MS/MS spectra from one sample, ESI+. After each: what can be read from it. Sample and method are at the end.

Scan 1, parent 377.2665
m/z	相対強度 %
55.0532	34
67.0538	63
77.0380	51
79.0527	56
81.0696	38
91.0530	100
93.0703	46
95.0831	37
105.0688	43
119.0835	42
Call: Likely formula C23H36O4 ([M+H]+, ion C23H37O4+). Confidence 0.82. tR 137 s.
Assigned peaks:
- 119.0835 C9H11+
- 105.0688 C8H9+
- 93.0703 C7H9+
- 91.0530 C7H7+
- 81.0696 C6H9+
- 79.0527 C6H7+
- 77.0380 C6H5+
- 67.0538 C5H7+
- 55.0532 C4H7+

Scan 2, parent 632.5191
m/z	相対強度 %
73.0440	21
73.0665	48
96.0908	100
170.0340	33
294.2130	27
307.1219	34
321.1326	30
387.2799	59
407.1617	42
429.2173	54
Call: No confident match or formula. tR 211 s.

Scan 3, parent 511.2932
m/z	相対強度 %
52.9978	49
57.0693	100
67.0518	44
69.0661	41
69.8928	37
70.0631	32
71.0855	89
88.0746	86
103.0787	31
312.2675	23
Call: By mass alone: 88.0746 C4H10NO+, 71.0855 C5H11+, 57.0693 C4H9+. tR 177 s.

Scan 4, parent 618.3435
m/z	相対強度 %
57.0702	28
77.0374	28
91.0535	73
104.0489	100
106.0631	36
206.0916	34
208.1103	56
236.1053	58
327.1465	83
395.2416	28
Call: By mass alone: 57.0702 C4H9+. tR 169 s.

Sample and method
Organism or sample type: Antarctic bacteria
MS platform: Agilent QTOF
Sample: medium: CGA
Data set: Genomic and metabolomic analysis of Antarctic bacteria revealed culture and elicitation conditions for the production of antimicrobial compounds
